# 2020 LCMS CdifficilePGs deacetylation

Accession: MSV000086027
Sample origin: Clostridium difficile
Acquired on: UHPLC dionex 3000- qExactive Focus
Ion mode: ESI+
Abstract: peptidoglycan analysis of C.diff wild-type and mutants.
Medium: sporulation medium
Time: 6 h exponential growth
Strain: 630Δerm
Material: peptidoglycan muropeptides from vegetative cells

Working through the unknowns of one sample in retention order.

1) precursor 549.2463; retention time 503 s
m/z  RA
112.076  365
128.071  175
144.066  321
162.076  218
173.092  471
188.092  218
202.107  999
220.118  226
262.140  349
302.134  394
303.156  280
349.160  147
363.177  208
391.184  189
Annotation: By mass alone: 173.092 C7H13N2O3+, 144.066 C6H10NO3+, 128.071 C6H10NO2+, 112.076 C6H10NO+.

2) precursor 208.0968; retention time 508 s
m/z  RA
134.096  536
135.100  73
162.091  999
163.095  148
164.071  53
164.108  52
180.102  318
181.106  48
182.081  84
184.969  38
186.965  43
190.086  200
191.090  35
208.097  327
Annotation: C11H14NO3+; most likely C11H13NO3 as [M+H]+. No structure assigned. (p = 0.77).
Fragment ions: 208.097 = C11H14NO3+ precursor; 190.086 = C11H12NO2+ (H2O lost); 182.081 = C9H12NO3+ (C2H2 lost); 180.102 = C10H14NO2+ (CO lost); 164.108 = C10H14NO+ (CO2 lost); 164.071 = C9H10NO2+ (C2H4O lost); 162.091 = C10H12NO+ (CH2O2 lost); 134.096 = C9H12N+ (C2H2O3 lost)

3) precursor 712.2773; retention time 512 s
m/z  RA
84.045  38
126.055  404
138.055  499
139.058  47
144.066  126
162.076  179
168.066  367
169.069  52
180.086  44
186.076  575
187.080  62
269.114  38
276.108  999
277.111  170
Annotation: By mass alone: 144.066 C6H10NO3+, 138.055 C7H8NO2+, 126.055 C6H8NO2+.

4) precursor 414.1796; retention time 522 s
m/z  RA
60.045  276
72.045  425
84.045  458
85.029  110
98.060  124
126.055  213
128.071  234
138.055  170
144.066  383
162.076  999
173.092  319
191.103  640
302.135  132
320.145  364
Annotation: By mass alone: 173.092 C7H13N2O3+, 144.066 C6H10NO3+, 138.055 C7H8NO2+, 128.071 C6H10NO2+, 126.055 C6H8NO2+, 98.060 C5H8NO+, 85.029 C4H5O2+, 84.045 C4H6NO+, 72.045 C3H6NO+, 60.045 C2H6NO+. Commonly read as 84.045 (glutamate or glutamine fragment), though other structures fit.

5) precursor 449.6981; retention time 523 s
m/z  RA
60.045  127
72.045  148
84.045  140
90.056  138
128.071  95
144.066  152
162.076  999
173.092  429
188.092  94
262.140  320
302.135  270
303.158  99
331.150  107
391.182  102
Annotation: By mass alone: 173.092 C7H13N2O3+, 144.066 C6H10NO3+, 128.071 C6H10NO2+, 90.056 C3H8NO2+, 84.045 C4H6NO+, 72.045 C3H6NO+, 60.045 C2H6NO+.

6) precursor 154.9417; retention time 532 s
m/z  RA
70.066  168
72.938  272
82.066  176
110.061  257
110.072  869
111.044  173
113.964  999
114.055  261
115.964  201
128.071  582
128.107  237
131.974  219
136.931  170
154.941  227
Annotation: Mass differences fit H2O to 136.931.

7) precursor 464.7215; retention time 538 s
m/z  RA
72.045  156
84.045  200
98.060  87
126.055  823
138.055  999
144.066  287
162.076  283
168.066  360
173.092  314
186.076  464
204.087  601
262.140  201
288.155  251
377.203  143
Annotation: By mass alone: 173.092 C7H13N2O3+, 168.066 C8H10NO3+, 144.066 C6H10NO3+, 138.055 C7H8NO2+, 126.055 C6H8NO2+, 98.060 C5H8NO+, 84.045 C4H6NO+, 72.045 C3H6NO+. Commonly read as 84.045 (glutamate or glutamine fragment), though other structures fit.

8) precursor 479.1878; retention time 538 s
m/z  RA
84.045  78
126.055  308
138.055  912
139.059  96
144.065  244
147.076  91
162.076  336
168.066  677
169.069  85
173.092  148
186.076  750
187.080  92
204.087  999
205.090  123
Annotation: [M+H-H2O]+ of C19H32N2O13; probably (NAG)(NAM)-None, CC(=O)NC1C(OC2C(CO)OC(O)C(NC(C)=O)C2OC(C)C(=O)O)OC(CO)C(O)C1O or a near isomer. (p = 0.79).
Fragment ions: 204.087 = C8H14NO5+; 186.076 = C8H12NO4+; 173.092 = C7H13N2O3+; 168.066 = C8H10NO3+; 162.076 = C6H12NO4+; 147.076 = C5H11N2O3+; 144.065 = C6H10NO3+; 138.055 = C7H8NO2+; 126.055 = C6H8NO2+; 84.045 = C4H6NO+
Chance of each structure: (NAG)(NAM)-None, CC(=O)NC1C(OC2C(CO)OC(O)C(NC(C)=O)C2OC(C)C(=O)O)OC(CO)C(O)C1O as [M+H-H2O]+ 31%; (NAG)(anNAM)-None, CC(=O)NC1C(OC2C3COC(O3)C(NC(C)=O)C2OC(C)C(=O)O)OC(CO)C(O)C1O as [M+H]+ 7%; beta-MurNAc-(1->4)-GlcpNAc, CC(=O)NC1C(O)OC(CO)C(OC2OC(CO)C(O)C(OC(C)C(=O)O)C2NC(C)=O)C1O as [M+H-H2O]+ 7%; CC(=O)NC1C(OC(=O)C(C)OC2C(O)C(CO)OC(O)C2NC(C)=O)OC(CO)C(O)C1O as [M+H-H2O]+ 3%; none of these 52%

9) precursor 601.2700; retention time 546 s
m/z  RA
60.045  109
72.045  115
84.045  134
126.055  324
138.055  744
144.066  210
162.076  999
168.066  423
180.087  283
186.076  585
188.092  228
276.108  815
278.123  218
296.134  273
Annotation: By mass alone: 144.066 C6H10NO3+, 138.055 C7H8NO2+, 126.055 C6H8NO2+, 84.045 C4H6NO+, 72.045 C3H6NO+, 60.045 C2H6NO+.

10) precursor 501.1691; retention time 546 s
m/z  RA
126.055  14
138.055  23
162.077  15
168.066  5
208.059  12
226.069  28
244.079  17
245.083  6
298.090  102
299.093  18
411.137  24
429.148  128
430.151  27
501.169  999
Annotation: By mass alone: 162.077 C6H12NO4+, 126.055 C6H8NO2+.

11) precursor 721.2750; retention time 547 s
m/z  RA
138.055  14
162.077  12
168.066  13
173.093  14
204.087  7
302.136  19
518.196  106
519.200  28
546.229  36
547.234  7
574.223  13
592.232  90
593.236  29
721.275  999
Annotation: By mass alone: 173.093 C7H13N2O3+, 168.066 C8H10NO3+, 162.077 C6H12NO4+, 138.055 C7H8NO2+.

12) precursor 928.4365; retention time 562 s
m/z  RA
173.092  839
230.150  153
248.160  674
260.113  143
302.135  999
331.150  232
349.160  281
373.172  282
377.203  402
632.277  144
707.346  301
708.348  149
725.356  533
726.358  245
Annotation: By mass alone: 173.092 C7H13N2O3+.

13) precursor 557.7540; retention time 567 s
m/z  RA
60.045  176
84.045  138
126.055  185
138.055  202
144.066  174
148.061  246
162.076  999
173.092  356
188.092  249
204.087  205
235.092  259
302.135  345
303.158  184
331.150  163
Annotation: By mass alone: 173.092 C7H13N2O3+, 144.066 C6H10NO3+, 138.055 C7H8NO2+, 126.055 C6H8NO2+, 84.045 C4H6NO+, 60.045 C2H6NO+.

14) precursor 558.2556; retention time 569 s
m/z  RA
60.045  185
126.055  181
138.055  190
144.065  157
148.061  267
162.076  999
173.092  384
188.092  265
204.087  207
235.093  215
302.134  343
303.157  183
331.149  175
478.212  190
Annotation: By mass alone: 173.092 C7H13N2O3+, 144.065 C6H10NO3+, 138.055 C7H8NO2+, 126.055 C6H8NO2+. Candidate ion formulas, none certain: C21H40N3O14+ 0.19.

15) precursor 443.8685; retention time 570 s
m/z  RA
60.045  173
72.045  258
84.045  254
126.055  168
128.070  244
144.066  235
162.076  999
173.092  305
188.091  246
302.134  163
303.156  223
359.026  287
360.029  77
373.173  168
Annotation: By mass alone: 173.092 C7H13N2O3+, 144.066 C6H10NO3+, 126.055 C6H8NO2+, 84.045 C4H6NO+, 72.045 C3H6NO+, 60.045 C2H6NO+. Commonly read as 84.045 (glutamate or glutamine fragment), though other structures fit.
